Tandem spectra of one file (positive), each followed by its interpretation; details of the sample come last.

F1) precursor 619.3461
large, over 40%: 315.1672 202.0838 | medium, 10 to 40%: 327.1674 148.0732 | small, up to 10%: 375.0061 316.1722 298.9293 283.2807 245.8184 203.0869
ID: [M+Na]+ of C33H48N4O6, probably Stercobilinogen, CCC1C(=O)NC(Cc2[nH]c(Cc3[nH]c(CC4NC(=O)C(C)C4CC)c(C)c3CCC(=O)O)c(CCC(=O)O)c2C)C1C. Estimated probability 0.77. Elutes at 5.1 min.
Peaks:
- m/z 202.0838 C10H13NNaO2+
- m/z 148.0732 C7H11NNaO+
Chance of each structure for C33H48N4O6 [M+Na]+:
- 77% Stercobilinogen, CCC1C(=O)NC(Cc2[nH]c(Cc3[nH]c(CC4NC(=O)C(C)C4CC)c(C)c3CCC(=O)O)c(CCC(=O)O)c2C)C1C
- 23% none of these

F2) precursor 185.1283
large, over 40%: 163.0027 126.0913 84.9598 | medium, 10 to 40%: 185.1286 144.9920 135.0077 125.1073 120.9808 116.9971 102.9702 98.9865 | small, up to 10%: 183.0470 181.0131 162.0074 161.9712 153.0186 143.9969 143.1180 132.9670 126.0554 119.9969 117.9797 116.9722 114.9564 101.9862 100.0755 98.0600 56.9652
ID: Ion C9H17N2O2+, likely [M+H]+ of C9H16N2O2; structure open. Some main peaks are unassigned, so the spectrum may be mixed. Elutes at 5.2 min.

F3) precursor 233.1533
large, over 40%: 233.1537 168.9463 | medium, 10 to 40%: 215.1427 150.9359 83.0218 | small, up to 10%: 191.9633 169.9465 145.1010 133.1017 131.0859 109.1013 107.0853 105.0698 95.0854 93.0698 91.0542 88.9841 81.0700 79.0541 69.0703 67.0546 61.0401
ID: Ion formula C15H21O2+; adduct and structure open. Elutes at 5.0 min.

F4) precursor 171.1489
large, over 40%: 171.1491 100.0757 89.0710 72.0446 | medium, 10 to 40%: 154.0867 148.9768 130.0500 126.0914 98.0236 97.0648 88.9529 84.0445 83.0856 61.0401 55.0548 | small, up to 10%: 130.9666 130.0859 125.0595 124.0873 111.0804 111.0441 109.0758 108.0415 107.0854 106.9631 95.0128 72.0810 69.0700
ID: Tentatively 3-Cyclohexyl-1,1-dimethylurea, CN(C)C(=O)NC1CCCCC1 or a related isomer (C9H18N2O, [M+H]+). Estimated probability 0.54. Elutes at 5.1 min.
Peaks:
- m/z 171.1491 precursor
- m/z 126.0914 C7H12NO+ (C2H7N lost)
- m/z 111.0804 C7H11O+ (C2H8N2 lost)
- m/z 109.0758 C6H9N2+ (C3H10O lost)
- m/z 107.0854 C8H11+ (CH8N2O lost)
- m/z 100.0757 C5H10NO+ (C4H9N lost)
- m/z 97.0648 C6H9O+ (C3H10N2 lost)
- m/z 89.0710 C3H9N2O+ (C6H10 lost)
- m/z 84.0445 C4H6NO+ (C5H13N lost)
- m/z 83.0856 C6H11+ (C3H8N2O lost)
- m/z 72.0810 C4H10N+ (C5H9NO lost)
- m/z 72.0446 C3H6NO+ (C6H13N lost)
- m/z 69.0700 C5H9+ (C4H10N2O lost)
- m/z 55.0548 C4H7+ (C5H12N2O lost)
Chance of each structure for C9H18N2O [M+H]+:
- 43% 3-Cyclohexyl-1,1-dimethylurea, CN(C)C(=O)NC1CCCCC1
- 57% none of these

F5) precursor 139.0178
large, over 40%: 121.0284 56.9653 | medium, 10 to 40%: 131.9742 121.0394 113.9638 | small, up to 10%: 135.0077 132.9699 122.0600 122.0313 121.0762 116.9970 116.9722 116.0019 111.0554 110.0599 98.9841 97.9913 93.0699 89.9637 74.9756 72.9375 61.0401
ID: Likely calcium adduct ion: CaC4H7N2O+. This scan alone may not settle the call. Estimated probability 0.90. Elutes at 5.2 min.

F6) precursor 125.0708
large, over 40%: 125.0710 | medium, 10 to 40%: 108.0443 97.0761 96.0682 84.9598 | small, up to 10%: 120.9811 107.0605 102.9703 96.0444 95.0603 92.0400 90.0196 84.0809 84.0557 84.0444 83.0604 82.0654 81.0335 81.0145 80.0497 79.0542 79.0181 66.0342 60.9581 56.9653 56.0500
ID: Ion C6H9N2O+, likely [M+H]+ of C6H8N2O; structure open. Estimated probability 0.81. Elutes at 5.1 min.
Peaks:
- m/z 125.0710 precursor
- m/z 108.0443 C6H6NO+ (NH3 lost)
- m/z 107.0605 C6H7N2+ (H2O lost)
- m/z 97.0761 C5H9N2+ (CO lost)
- m/z 96.0444 C5H6NO+ (CH3N lost)
- m/z 95.0603 C5H7N2+ (CH2O lost)
- m/z 84.0444 C4H6NO+ (C2H3N lost)
- m/z 83.0604 C4H7N2+ (C2H2O lost)
- m/z 82.0654 C5H8N+ (HNCO lost)
- m/z 81.0335 C5H5O+ (CH4N2 lost)
- m/z 80.0497 C5H6N+ (CH3NO lost)
- m/z 66.0342 C4H4N+ (C2H5NO lost)
- m/z 56.0500 C3H6N+ (C3H3NO lost)

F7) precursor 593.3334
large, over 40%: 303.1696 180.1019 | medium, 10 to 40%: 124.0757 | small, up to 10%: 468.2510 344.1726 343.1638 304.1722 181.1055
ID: Tentatively Urobilinogen, CCC1=C(C)C(Cc2[nH]c(Cc3[nH]c(CC4NC(=O)C(C)=C4CC)c(C)c3CCC(=O)O)c(CCC(=O)O)c2C)NC1=O (C33H44N4O6, [M+H]+). Class: Tetrapyrroles and derivatives. Estimated probability 0.70. Elutes at 5.1 min.
Peaks:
- m/z 343.1638 C19H23N2O4+
- m/z 303.1696 C17H23N2O3+
- m/z 180.1019 C10H14NO2+
- m/z 124.0757 C7H10NO+
Chance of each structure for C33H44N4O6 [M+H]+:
- 70% Urobilinogen, CCC1=C(C)C(Cc2[nH]c(Cc3[nH]c(CC4NC(=O)C(C)=C4CC)c(C)c3CCC(=O)O)c(CCC(=O)O)c2C)NC1=O
- 6% CCC1=C(C)C(Cc2[nH]c(Cc3[nH]c(CC4NC(=O)C(CC)=C4C)c(C)c3CCC(=O)O)c(CCC(=O)O)c2C)NC1=O
- 24% none of these

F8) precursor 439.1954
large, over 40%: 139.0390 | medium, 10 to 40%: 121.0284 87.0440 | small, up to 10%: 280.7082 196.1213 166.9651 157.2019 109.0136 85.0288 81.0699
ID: Tentative composition C22H31O9+. This ion alone may not settle the call. Estimated probability 0.67. Elutes at 5.2 min.
Peaks:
- m/z 139.0390 C7H7O3+
- m/z 121.0284 C7H5O2+
- m/z 87.0440 C4H7O2+
- m/z 81.0699 C6H9+

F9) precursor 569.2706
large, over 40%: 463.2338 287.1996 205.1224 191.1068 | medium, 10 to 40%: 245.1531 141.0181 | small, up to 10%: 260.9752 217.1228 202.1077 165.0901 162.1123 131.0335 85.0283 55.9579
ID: Small ions: 85.0283 C4H5O2+. Tentative formulas, best first: C27H41N2O11+ 0.10. Elutes at 5.2 min.

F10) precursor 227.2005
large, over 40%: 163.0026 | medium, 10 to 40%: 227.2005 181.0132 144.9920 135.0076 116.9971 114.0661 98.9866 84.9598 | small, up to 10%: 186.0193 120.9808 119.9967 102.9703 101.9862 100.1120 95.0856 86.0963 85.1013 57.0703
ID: Tentative composition C14H27O2+. The call may need more than this one scan. Some main peaks are unassigned, so the spectrum may be mixed. Elutes at 5.2 min.

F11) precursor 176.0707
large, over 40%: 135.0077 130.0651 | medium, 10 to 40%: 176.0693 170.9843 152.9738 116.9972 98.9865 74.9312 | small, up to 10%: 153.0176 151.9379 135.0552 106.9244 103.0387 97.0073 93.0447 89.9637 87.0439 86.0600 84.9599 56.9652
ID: Tentatively Indole-3-acetic acid, O=C(O)Cc1c[nH]c2ccccc12 (C10H9NO2, [M+H]+). Elutes at 5.1 min.

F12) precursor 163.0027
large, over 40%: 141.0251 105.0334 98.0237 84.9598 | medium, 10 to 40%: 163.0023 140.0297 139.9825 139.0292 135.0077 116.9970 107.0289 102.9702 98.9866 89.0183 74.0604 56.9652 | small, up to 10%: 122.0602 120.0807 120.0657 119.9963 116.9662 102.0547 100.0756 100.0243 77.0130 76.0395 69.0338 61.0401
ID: Losses from the precursor: CO to 135.0077, CH2O2 to 116.9970, CH2O2 + H2O to 98.9866. Small ions: 98.0237 C4H4NO2+. Elutes at 5.1 min.

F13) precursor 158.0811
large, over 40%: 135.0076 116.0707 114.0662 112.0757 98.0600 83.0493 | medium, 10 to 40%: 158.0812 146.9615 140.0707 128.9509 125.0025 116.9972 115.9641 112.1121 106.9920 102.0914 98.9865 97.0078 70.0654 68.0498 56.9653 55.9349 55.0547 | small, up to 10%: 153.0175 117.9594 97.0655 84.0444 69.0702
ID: Ion C7H12NO3+, likely [M+H]+ of C7H11NO3; structure open. Elutes at 5.0 min.

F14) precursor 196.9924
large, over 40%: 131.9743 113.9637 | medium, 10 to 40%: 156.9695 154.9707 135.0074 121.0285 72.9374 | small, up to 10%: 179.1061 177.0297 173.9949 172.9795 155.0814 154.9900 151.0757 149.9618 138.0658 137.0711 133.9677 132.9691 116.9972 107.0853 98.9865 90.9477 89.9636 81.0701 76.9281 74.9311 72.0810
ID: Reads as inorganic or metal-containing ion. Estimated probability 0.80. Elutes at 5.1 min.

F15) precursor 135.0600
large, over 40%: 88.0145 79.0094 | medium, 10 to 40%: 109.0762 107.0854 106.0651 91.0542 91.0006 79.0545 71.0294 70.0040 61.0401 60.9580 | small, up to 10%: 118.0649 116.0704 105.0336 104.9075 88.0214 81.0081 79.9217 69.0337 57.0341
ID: Small ions: 57.0341 C3H5O+. Elutes at 5.2 min.

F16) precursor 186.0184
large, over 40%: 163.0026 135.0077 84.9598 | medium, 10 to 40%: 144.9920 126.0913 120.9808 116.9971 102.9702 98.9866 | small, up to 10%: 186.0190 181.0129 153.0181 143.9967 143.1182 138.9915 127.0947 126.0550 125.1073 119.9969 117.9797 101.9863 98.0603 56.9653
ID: No confident match or formula. Elutes at 5.1 min.

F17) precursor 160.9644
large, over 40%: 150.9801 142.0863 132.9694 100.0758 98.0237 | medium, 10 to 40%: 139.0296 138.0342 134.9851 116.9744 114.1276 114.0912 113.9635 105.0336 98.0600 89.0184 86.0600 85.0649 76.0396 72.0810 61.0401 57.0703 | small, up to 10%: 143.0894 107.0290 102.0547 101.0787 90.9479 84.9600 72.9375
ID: Losses from the precursor: CO to 132.9694, CO2 to 116.9744. Elutes at 5.1 min.

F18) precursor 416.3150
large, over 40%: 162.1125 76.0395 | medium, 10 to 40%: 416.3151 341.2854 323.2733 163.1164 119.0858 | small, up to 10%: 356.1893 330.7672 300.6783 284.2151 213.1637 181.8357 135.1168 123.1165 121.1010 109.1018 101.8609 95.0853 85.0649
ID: [M+H-H2O]+ of C26H43NO4, probably Glycolithocholic acid, CC(CCC(=O)NCC(=O)O)C1CCC2C3CCC4CC(O)CCC4(C)C3CCC12C. Class: Steroids and steroid derivatives. Estimated probability 0.83. Elutes at 5.1 min.
Peaks:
- m/z 416.3151 precursor
- m/z 341.2854 C24H37O+ (C2H5NO2 lost)
- m/z 323.2733 C24H35+ (C2H7NO3 lost)
- m/z 213.1637 C16H21+
- m/z 162.1125 C7H16NO3+
- m/z 135.1168 C10H15+
- m/z 123.1165 C9H15+
- m/z 121.1010 C9H13+
- m/z 119.0858 C9H11+
- m/z 109.1018 C8H13+
- m/z 95.0853 C7H11+
- m/z 85.0649 C5H9O+
- m/z 76.0395 C2H6NO2+
Chance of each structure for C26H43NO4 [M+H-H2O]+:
- 83% Glycolithocholic acid, CC(CCC(=O)NCC(=O)O)C1CCC2C3CCC4CC(O)CCC4(C)C3CCC12C
- 17% none of these

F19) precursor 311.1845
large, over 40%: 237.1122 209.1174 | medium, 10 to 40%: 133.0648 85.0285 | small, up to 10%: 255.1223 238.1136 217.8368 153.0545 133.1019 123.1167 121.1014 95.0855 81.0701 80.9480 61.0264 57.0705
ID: Ion C17H27O5+, likely [M+H]+ of C17H26O5; structure open. This scan alone may not settle the call. Estimated probability 0.77. Elutes at 5.1 min.
Peaks:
- m/z 255.1223 C13H19O5+ (C4H8 lost)
- m/z 237.1122 C13H17O4+ (C4H10O lost)
- m/z 209.1174 C12H17O3+ (C5H10O2 lost)
- m/z 153.0545 C8H9O3+ (C9H18O2 lost)
- m/z 133.1019 C10H13+ (C7H14O5 lost)
- m/z 133.0648 C9H9O+ (C8H18O4 lost)
- m/z 123.1167 C9H15+ (C8H12O5 lost)
- m/z 121.1014 C9H13+ (C8H14O5 lost)
- m/z 95.0855 C7H11+
- m/z 85.0285 C4H5O2+
- m/z 81.0701 C6H9+
- m/z 57.0705 C4H9+

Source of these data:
Species: Homo sapiens
Mass spectrometer: Q Exactive
Preparation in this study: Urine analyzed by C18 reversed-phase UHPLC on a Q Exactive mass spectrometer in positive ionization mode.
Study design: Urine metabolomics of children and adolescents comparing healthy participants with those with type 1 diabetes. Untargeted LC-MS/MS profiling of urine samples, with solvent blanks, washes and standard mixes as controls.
Run details: material: urine; method: C18 RP-UHPLC positive mode, Q Exactive; clinical group: healthy
Project: SEED Grants - - Urine
